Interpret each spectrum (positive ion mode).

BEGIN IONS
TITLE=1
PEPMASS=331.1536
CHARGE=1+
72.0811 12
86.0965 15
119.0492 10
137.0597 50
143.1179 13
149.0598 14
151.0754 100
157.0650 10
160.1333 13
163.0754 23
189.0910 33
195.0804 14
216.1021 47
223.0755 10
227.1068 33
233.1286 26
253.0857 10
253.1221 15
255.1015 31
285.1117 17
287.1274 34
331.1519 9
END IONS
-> Mass differences fit C2H6O to 285.1117. Small ions: 86.0965 C5H12N+, 72.0811 C4H10N+. Possible markers: 86.0965 (leucine or isoleucine immonium). No formula scored well. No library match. It comes off at 3.0 min.

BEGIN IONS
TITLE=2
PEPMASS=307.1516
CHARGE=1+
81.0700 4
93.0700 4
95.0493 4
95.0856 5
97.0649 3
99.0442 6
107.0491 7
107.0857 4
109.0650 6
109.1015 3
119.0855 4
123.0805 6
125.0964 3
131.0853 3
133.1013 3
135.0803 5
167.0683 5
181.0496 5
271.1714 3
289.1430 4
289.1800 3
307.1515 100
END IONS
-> Likely formula C15H24O5 ([M+Na]+, ion C15H24NaO5+). (p = 0.83). It comes off at 2.9 min.
Assigned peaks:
  m/z 307.1515 C15H24NaO5+ (precursor)
  m/z 181.0496 C9H9O4+ loss of C6H15NaO
  m/z 167.0683 C7H12NaO3+ loss of C8H12O2
  m/z 135.0803 C9H11O+ loss of C6H13NaO4
  m/z 131.0853 C10H11+ loss of C5H13NaO5
  m/z 125.0964 C8H13O+ loss of C7H11NaO4
  m/z 123.0805 C8H11O+ loss of C7H13NaO4
  m/z 119.0855 C9H11+ loss of C6H13NaO5
  m/z 109.1015 C8H13+ loss of C7H11NaO5
  m/z 109.0650 C7H9O+ loss of C8H15NaO4
  m/z 107.0857 C8H11+
  m/z 107.0491 C7H7O+
  m/z 99.0442 C5H7O2+
  m/z 97.0649 C6H9O+
  m/z 95.0856 C7H11+
  m/z 95.0493 C6H7O+
  m/z 93.0700 C7H9+
  m/z 81.0700 C6H9+

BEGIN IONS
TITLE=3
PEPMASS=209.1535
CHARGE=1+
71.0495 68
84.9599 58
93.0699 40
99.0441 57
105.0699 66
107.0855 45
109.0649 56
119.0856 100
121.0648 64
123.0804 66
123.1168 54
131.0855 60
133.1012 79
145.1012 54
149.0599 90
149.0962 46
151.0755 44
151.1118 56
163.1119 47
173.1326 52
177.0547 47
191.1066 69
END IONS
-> Likely formula C13H20O2 ([M+H]+, ion C13H21O2+). (p = 0.75). It comes off at 2.9 min.
Chance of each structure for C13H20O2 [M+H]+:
  CC(=O)C=CC12OC1(C)CCCC2(C)C, p=0.04
  CC(=O)C=CC1C(C)=CC(O)CC1(C)C, p=0.04
  CC(=O)C=CC1C(C)=CCC(O)C1(C)C, p=0.04
  other, p=0.88
Assigned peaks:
  m/z 173.1326 C13H17+ loss of 2 H2O
  m/z 163.1119 C11H15O+ loss of C2H6O
  m/z 151.1118 C10H15O+ loss of C3H6O
  m/z 151.0755 C9H11O2+ loss of C4H10
  m/z 149.0962 C10H13O+ loss of C3H8O
  m/z 145.1012 C11H13+ loss of C2H8O2
  m/z 131.0855 C10H11+ loss of C3H10O2
  m/z 123.1168 C9H15+ loss of C4H6O2
  m/z 123.0804 C8H11O+ loss of C5H10O
  m/z 121.0648 C8H9O+ loss of C5H12O
  m/z 119.0856 C9H11+ loss of C4H10O2
  m/z 109.0649 C7H9O+ loss of C6H12O
  m/z 107.0855 C8H11+ loss of C5H10O2
  m/z 105.0699 C8H9+ loss of C5H12O2
  m/z 99.0441 C5H7O2+ loss of C8H14
  m/z 93.0699 C7H9+ loss of C6H12O2
  m/z 71.0495 C4H7O+ loss of C9H14O

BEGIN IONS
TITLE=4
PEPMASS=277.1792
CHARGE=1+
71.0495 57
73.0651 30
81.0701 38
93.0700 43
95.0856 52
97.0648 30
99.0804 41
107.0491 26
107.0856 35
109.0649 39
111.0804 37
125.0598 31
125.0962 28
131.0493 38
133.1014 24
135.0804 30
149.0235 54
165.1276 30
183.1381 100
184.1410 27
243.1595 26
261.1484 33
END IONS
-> Candidate ion formulas, none certain: C17H25O3+ (96% of fragment height). Under C17H25O3+: peaks explained: 261.1484 C16H21O3+, 183.1381 C11H19O2+, 165.1276 C11H17O+, 149.0235 C8H5O3+, 135.0804 C9H11O+, 131.0493 C9H7O+, 125.0962 C8H13O+, 125.0598 C7H9O2+, 111.0804 C7H11O+, 109.0649 C7H9O+, 107.0856 C8H11+, 107.0491 C7H7O+, 99.0804 C6H11O+, 97.0648 C6H9O+, 95.0856 C7H11+, 93.0700 C7H9+, 81.0701 C6H9+, 73.0651 C4H9O+, 71.0495 C4H7O+. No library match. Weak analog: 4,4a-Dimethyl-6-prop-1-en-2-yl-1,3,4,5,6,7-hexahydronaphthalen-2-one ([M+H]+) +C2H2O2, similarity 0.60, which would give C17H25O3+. It comes off at 2.8 min.

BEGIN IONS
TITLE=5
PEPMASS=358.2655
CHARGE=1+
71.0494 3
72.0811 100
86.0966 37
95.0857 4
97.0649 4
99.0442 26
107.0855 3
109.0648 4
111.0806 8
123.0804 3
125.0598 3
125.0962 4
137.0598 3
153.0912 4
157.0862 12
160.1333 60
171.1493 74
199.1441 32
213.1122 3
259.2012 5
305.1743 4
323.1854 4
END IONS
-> Small ions: 157.0862 C8H13O3+, 111.0806 C7H11O+, 86.0966 C5H12N+, 72.0811 C4H10N+. Possible markers: 86.0966 (leucine or isoleucine immonium). No formula scored well. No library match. It comes off at 3.0 min.

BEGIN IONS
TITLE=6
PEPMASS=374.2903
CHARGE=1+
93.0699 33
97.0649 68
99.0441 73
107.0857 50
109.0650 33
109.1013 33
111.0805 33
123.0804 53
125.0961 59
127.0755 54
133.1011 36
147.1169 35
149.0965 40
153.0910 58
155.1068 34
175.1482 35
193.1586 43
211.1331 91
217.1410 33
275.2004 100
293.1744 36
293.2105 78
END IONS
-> Candidate ion formulas, none certain: C20H40NO5+ (85% of fragment height). Under C20H40NO5+: assigned ions: 293.2105 C18H29O3+, 275.2004 C18H27O2+, 193.1586 C13H21O+, 175.1482 C13H19+, 155.1068 C9H15O2+, 153.0910 C9H13O2+, 149.0965 C10H13O+, 147.1169 C11H15+, 127.0755 C7H11O2+, 125.0961 C8H13O+, 123.0804 C8H11O+, 111.0805 C7H11O+, 109.1013 C8H13+, 109.0650 C7H9O+, 107.0857 C8H11+, 99.0441 C5H7O2+, 97.0649 C6H9O+, 93.0699 C7H9+. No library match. It comes off at 3.0 min.

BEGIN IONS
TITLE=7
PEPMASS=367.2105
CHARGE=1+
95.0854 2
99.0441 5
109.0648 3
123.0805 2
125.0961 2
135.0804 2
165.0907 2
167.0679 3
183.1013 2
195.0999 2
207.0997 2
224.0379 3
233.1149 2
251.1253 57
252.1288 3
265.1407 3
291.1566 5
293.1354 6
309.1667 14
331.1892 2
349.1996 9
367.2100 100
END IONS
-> Likely magnesium adduct ion: MgC16H36O5Cl+. (p = 0.67). It comes off at 3.0 min.

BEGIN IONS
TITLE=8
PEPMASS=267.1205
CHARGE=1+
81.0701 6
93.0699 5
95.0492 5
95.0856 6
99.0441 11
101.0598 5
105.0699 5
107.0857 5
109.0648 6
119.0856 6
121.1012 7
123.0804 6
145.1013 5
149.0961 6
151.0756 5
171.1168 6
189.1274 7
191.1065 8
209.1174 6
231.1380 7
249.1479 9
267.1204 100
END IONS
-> Likely formula C12H20O5 ([M+Na]+, ion C12H20NaO5+). (p = 0.86). It comes off at 3.0 min.
Assigned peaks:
  m/z 267.1204 C12H20NaO5+ (precursor)
  m/z 209.1174 C12H17O3+ loss of H3NaO2
  m/z 191.1065 C12H15O2+ loss of H5NaO3
  m/z 151.0756 C9H11O2+ loss of C3H9NaO3
  m/z 149.0961 C10H13O+ loss of C2H7NaO4
  m/z 145.1013 C11H13+ loss of CH7NaO5
  m/z 123.0804 C8H11O+ loss of C4H9NaO4
  m/z 119.0856 C9H11+ loss of C3H9NaO5
  m/z 109.0648 C7H9O+ loss of C5H11NaO4
  m/z 107.0857 C8H11+ loss of C4H9NaO5
  m/z 105.0699 C8H9+ loss of C4H11NaO5
  m/z 101.0598 C5H9O2+ loss of C7H11NaO3
  m/z 99.0441 C5H7O2+ loss of C7H13NaO3
  m/z 95.0856 C7H11+ loss of C5H9NaO5
  m/z 95.0492 C6H7O+ loss of C6H13NaO4
  m/z 93.0699 C7H9+ loss of C5H11NaO5
  m/z 81.0701 C6H9+ loss of C6H11NaO5

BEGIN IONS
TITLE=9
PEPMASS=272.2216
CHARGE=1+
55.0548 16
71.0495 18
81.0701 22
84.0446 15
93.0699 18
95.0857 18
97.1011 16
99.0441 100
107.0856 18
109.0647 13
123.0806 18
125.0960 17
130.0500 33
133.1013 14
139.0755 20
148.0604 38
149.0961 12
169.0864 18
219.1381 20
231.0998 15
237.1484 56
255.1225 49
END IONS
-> Ion formula probably C15H30NO3+. (p = 0.56). It comes off at 3.0 min.
Assigned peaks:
  m/z 149.0961 C10H13O+ loss of C5H17NO2
  m/z 139.0755 C8H11O2+ loss of C7H19NO
  m/z 125.0960 C8H13O+ loss of C7H17NO2
  m/z 123.0806 C8H11O+ loss of C7H19NO2
  m/z 109.0647 C7H9O+ loss of C8H21NO2
  m/z 107.0856 C8H11+ loss of C7H19NO3
  m/z 99.0441 C5H7O2+ loss of C10H23NO
  m/z 97.1011 C7H13+ loss of C8H17NO3
  m/z 95.0857 C7H11+ loss of C8H19NO3
  m/z 93.0699 C7H9+ loss of C8H21NO3
  m/z 81.0701 C6H9+ loss of C9H21NO3
  m/z 71.0495 C4H7O+
  m/z 55.0548 C4H7+

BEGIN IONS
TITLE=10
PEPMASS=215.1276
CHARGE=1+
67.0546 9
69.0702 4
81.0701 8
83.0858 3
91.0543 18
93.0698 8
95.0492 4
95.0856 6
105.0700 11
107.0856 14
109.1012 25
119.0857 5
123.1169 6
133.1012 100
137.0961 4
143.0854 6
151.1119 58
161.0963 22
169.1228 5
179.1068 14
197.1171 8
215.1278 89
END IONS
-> Tentatively the lipid FA 11:2;O2 (C11H18O4, [M+H]+). (p = 0.60). It comes off at 3.1 min.
Assigned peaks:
  m/z 215.1278 C11H19O4+ (precursor)
  m/z 197.1171 C11H17O3+ loss of H2O
  m/z 179.1068 C11H15O2+ loss of 2 H2O
  m/z 169.1228 C10H17O2+ loss of CH2O2
  m/z 161.0963 C11H13O+ loss of 3 H2O
  m/z 151.1119 C10H15O+ loss of CH2O2 + H2O
  m/z 143.0854 C11H11+ loss of H8O4
  m/z 123.1169 C9H15+ loss of C2H4O4
  m/z 119.0857 C9H11+ loss of C2H8O4
  m/z 109.1012 C8H13+ loss of C3H6O4
  m/z 107.0856 C8H11+ loss of C3H8O4
  m/z 105.0700 C8H9+ loss of C3H10O4
  m/z 95.0856 C7H11+ loss of C4H8O4
  m/z 93.0698 C7H9+ loss of C4H10O4
  m/z 91.0543 C7H7+ loss of C4H12O4
  m/z 81.0701 C6H9+ loss of C5H10O4
  m/z 67.0546 C5H7+ loss of C6H12O4

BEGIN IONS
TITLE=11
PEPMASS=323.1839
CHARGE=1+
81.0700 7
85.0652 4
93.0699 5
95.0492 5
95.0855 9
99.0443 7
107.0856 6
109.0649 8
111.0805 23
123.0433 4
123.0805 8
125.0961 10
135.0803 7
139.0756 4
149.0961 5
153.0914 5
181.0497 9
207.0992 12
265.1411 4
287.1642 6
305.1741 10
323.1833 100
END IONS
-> Mass differences fit H2O to 305.1741, 2 H2O to 287.1642. Small ions: 109.0649 C7H9O+, 107.0856 C8H11+, 99.0443 C5H7O2+, 95.0855 C7H11+, 93.0699 C7H9+, 85.0652 C5H9O+, 81.0700 C6H9+. No formula scored well. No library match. It comes off at 2.9 min.

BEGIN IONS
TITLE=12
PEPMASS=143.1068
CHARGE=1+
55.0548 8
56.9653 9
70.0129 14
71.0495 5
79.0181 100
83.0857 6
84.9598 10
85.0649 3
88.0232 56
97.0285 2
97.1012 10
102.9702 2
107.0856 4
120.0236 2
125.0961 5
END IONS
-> Likely formula C8H14O2 ([M+H]+, ion C8H15O2+). Much of the strong signal is not assigned to this ion. It comes off at 3.0 min.

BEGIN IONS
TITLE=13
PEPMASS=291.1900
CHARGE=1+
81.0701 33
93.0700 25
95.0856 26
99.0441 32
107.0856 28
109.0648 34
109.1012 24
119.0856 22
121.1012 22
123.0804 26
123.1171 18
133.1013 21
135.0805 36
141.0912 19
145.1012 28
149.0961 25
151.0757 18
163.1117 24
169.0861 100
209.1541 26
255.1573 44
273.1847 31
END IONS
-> Ion formula probably C13H27N2O5+. This ion alone may not settle the call. (p = 0.73). It comes off at 3.0 min.
Assigned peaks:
  m/z 163.1117 C11H15O+ loss of C2H12N2O4
  m/z 151.0757 C9H11O2+ loss of C4H16N2O3
  m/z 149.0961 C10H13O+ loss of C3H14N2O4
  m/z 145.1012 C11H13+ loss of C2H14N2O5
  m/z 141.0912 C8H13O2+ loss of C5H14N2O3
  m/z 135.0805 C9H11O+ loss of C4H16N2O4
  m/z 123.1171 C9H15+ loss of C4H12N2O5
  m/z 123.0804 C8H11O+ loss of C5H16N2O4
  m/z 119.0856 C9H11+ loss of C4H16N2O5
  m/z 109.1012 C8H13+ loss of C5H14N2O5
  m/z 109.0648 C7H9O+ loss of C6H18N2O4
  m/z 107.0856 C8H11+ loss of C5H16N2O5
  m/z 99.0441 C5H7O2+ loss of C8H20N2O3
  m/z 95.0856 C7H11+ loss of C6H16N2O5
  m/z 93.0700 C7H9+ loss of C6H18N2O5
  m/z 81.0701 C6H9+

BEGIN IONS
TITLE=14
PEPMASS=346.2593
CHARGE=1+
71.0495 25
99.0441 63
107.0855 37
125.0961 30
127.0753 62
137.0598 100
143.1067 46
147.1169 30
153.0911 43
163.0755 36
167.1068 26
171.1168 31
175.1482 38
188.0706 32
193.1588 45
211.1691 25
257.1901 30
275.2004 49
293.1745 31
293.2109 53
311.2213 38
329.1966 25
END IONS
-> Likely formula C18H32O5 ([M+NH4]+, ion C18H36NO5+). (p = 0.88). It comes off at 2.9 min.
Assigned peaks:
  m/z 311.2213 C18H31O4+ loss of H2O + NH3
  m/z 293.2109 C18H29O3+ loss of 2 H2O + NH3
  m/z 275.2004 C18H27O2+ loss of H9NO3
  m/z 257.1901 C18H25O+ loss of H11NO4
  m/z 211.1691 C13H23O2+ loss of C5H13NO3
  m/z 175.1482 C13H19+ loss of C5H17NO5
  m/z 171.1168 C13H15+ loss of C5H21NO5
  m/z 167.1068 C10H15O2+ loss of C8H21NO3
  m/z 163.0755 C10H11O2+ loss of C8H25NO3
  m/z 153.0911 C9H13O2+ loss of C9H23NO3
  m/z 147.1169 C11H15+ loss of C7H21NO5
  m/z 143.1067 C8H15O2+
  m/z 137.0598 C8H9O2+
  m/z 127.0753 C7H11O2+
  m/z 125.0961 C8H13O+
  m/z 107.0855 C8H11+
  m/z 99.0441 C5H7O2+
  m/z 71.0495 C4H7O+

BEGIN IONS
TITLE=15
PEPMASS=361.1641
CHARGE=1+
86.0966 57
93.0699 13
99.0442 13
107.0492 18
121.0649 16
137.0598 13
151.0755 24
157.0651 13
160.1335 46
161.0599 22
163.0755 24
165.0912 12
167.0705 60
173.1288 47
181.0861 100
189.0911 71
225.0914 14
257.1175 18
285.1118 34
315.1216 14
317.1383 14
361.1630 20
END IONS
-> Possibly a dimer of the ion at 181.0861. Mass differences fit C2H6O to 315.1216. Small ions: 173.1288 C8H17N2O2+, 160.1335 C8H18NO2+, 99.0442 C5H7O2+, 93.0699 C7H9+, 86.0966 C5H12N+. Possible markers: 86.0966 (leucine or isoleucine immonium). Candidate ion formulas, none certain: C12H29N2O8S+ (100% of fragment height). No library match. It comes off at 3.0 min.

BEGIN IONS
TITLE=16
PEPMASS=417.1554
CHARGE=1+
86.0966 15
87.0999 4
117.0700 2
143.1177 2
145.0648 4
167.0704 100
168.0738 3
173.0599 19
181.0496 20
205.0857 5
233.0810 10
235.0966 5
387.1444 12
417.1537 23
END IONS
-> Mass differences fit CH2O to 387.1444. Small ions: 86.0966 C5H12N+. Candidate ion formulas, none certain: C23H21N4O4+ (90% of fragment height). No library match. It comes off at 2.8 min.

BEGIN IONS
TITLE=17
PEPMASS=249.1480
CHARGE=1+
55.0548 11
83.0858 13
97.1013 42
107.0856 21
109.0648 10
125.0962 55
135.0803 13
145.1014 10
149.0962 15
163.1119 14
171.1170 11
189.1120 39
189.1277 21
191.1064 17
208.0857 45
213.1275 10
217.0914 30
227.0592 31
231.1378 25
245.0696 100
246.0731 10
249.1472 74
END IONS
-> Composition C15H21O3+; not identified further. (p = 0.95). It comes off at 2.8 min.
Assigned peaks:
  m/z 249.1472 C15H21O3+ (precursor)
  m/z 231.1378 C15H19O2+ loss of H2O
  m/z 213.1275 C15H17O+ loss of 2 H2O
  m/z 191.1064 C12H15O2+ loss of C3H6O
  m/z 189.1277 C13H17O+ loss of C2H4O2
  m/z 171.1170 C13H15+ loss of C2H6O3
  m/z 163.1119 C11H15O+ loss of C4H6O2
  m/z 149.0962 C10H13O+ loss of C5H8O2
  m/z 145.1014 C11H13+ loss of C4H8O3
  m/z 135.0803 C9H11O+ loss of C6H10O2
  m/z 125.0962 C8H13O+ loss of C7H8O2
  m/z 109.0648 C7H9O+ loss of C8H12O2
  m/z 107.0856 C8H11+ loss of C7H10O3
  m/z 97.1013 C7H13+ loss of C8H8O3
  m/z 83.0858 C6H11+ loss of C9H10O3
  m/z 55.0548 C4H7+ loss of C11H14O3

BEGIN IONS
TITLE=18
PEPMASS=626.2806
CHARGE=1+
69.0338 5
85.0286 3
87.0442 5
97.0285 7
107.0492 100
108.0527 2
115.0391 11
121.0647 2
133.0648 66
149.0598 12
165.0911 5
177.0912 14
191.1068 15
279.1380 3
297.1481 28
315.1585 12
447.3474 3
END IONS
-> [M+NH4]+ of C30H40O13; a weak lead is O=C(CCc1ccc(O)cc1)CC(CCc1ccc(O)cc1)OC1OCC(O)C(OC2OC(CO)C(O)C(O)C2O)C1O or something close to it. Likely class: Diarylheptanoids. (p = 0.53). It comes off at 2.8 min.
Chance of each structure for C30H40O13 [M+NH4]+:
  O=C(CCc1ccc(O)cc1)CC(CCc1ccc(O)cc1)OC1OC(CO)C(O)C(O)C1OC1OCC(O)(CO)C1O, p=0.05
  O=C(CCc1ccc(O)cc1)CC(CCc1ccc(O)cc1)OC1OC(COC2OC(CO)C(O)C2O)C(O)C(O)C1O, p=0.04
  O=C(CCc1ccc(O)cc1)CC(CCc1ccc(O)cc1)OC1OC(COC2OCC(O)(CO)C2O)C(O)C(O)C1O, p=0.04
  O=C(CCc1ccc(O)cc1)CC(CCc1ccc(O)cc1)OC1OCC(O)C(OC2OC(CO)C(O)C(O)C2O)C1O, p=0.03
  other, p=0.84
Assigned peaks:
  m/z 315.1585 C19H23O4+
  m/z 297.1481 C19H21O3+
  m/z 191.1068 C12H15O2+
  m/z 177.0912 C11H13O2+
  m/z 165.0911 C10H13O2+
  m/z 149.0598 C9H9O2+
  m/z 133.0648 C9H9O+
  m/z 115.0391 C5H7O3+
  m/z 107.0492 C7H7O+
  m/z 97.0285 C5H5O2+
  m/z 87.0442 C4H7O2+
  m/z 69.0338 C4H5O+

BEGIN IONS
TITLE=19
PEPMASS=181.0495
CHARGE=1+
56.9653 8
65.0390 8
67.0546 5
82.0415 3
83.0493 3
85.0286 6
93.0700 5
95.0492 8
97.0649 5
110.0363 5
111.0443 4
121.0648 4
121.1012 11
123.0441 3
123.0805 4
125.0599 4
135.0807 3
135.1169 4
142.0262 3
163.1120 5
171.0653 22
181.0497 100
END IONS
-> [M+H-H2O]+ of C9H10O5; best candidate, uncertain: Syringic acid, COc1cc(C(=O)O)cc(OC)c1O. (p = 0.56). It comes off at 2.9 min.
Chance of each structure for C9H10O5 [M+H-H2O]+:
  Syringic acid, COc1cc(C(=O)O)cc(OC)c1O, p=0.56
  3-Hydroxy-4,5-dimethoxybenzoic acid, COc1cc(C(=O)O)cc(O)c1OC, p=0.05
  other, p=0.39
Assigned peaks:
  m/z 181.0497 C9H9O4+ (precursor)
  m/z 142.0262 C6H6O4+•
  m/z 125.0599 C7H9O2+ loss of C2O2
  m/z 123.0441 C7H7O2+ loss of C2H2O2
  m/z 111.0443 C6H7O2+ loss of C3H2O2
  m/z 110.0363 C6H6O2+•
  m/z 97.0649 C6H9O+ loss of C3O3
  m/z 95.0492 C6H7O+ loss of C3H2O3
  m/z 93.0700 C7H9+ loss of C2O4
  m/z 85.0286 C4H5O2+ loss of C5H4O2
  m/z 83.0493 C5H7O+ loss of C4H2O3
  m/z 67.0546 C5H7+ loss of C4H2O4
  m/z 65.0390 C5H5+ loss of C4H4O4

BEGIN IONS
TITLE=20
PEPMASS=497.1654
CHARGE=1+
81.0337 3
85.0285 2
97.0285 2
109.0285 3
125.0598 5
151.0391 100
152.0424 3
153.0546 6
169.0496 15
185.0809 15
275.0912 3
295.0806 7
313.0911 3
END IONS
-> [M+H]+ of C23H28O12; a weak lead is COc1cc(C(=O)OCC2OC(Oc3cc(OC)c(OC)c(OC)c3)C(O)C(O)C2O)ccc1O or something close to it. Likely class: Tannins. (p = 0.53). It comes off at 2.9 min.
Chance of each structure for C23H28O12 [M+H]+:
  COc1cc(C(=O)OCC2OC(Oc3cc(OC)c(OC)c(OC)c3)C(O)C(O)C2O)ccc1O, p=0.53
  other, p=0.47
Assigned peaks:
  m/z 295.0806 C14H15O7+
  m/z 185.0809 C9H13O4+
  m/z 169.0496 C8H9O4+
  m/z 153.0546 C8H9O3+
  m/z 151.0391 C8H7O3+
  m/z 125.0598 C7H9O2+

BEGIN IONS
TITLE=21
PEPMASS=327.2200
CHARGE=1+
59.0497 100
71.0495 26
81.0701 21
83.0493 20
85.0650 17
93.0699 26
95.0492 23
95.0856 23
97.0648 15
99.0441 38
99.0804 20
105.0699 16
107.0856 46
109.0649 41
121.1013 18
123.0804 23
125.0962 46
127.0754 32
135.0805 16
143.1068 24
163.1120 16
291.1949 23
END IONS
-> Small ions: 163.1120 C11H15O+, 107.0856 C8H11+, 105.0699 C8H9+, 95.0856 C7H11+, 93.0699 C7H9+, 85.0650 C5H9O+, 83.0493 C5H7O+, 81.0701 C6H9+, 71.0495 C4H7O+, 59.0497 C3H7O+. No formula scored well. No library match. It comes off at 3.0 min.

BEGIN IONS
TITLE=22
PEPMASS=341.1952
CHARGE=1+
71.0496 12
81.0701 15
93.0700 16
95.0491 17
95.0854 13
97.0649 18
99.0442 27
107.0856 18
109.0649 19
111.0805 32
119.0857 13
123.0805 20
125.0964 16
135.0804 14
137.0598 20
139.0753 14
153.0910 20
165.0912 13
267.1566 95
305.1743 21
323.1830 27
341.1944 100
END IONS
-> Composition C18H29O6+; not identified further. A better scan would help confirm this. (p = 0.96). It comes off at 2.7 min.
Assigned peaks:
  m/z 341.1944 C18H29O6+ (precursor)
  m/z 305.1743 C18H25O4+ loss of 2 H2O
  m/z 165.0912 C10H13O2+ loss of C8H16O4
  m/z 153.0910 C9H13O2+ loss of C9H16O4
  m/z 139.0753 C8H11O2+
  m/z 137.0598 C8H9O2+
  m/z 135.0804 C9H11O+
  m/z 125.0964 C8H13O+
  m/z 123.0805 C8H11O+
  m/z 119.0857 C9H11+
  m/z 111.0805 C7H11O+
  m/z 109.0649 C7H9O+
  m/z 107.0856 C8H11+
  m/z 99.0442 C5H7O2+
  m/z 97.0649 C6H9O+
  m/z 95.0854 C7H11+
  m/z 95.0491 C6H7O+
  m/z 93.0700 C7H9+
  m/z 81.0701 C6H9+
  m/z 71.0496 C4H7O+

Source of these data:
Sample origin: Homo sapiens
Acquired on: Q Exactive
Preparation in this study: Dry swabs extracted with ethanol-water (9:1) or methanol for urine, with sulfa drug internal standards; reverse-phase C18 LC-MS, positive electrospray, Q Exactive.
Material: vagina
Method: C18 positive ESI, Q Exactive
Extract: ethanol-water (9:1)
Clinical group: healthy
Title: Amerindians UrbanizationGradient
Keywords: feces, urine, skin, urban
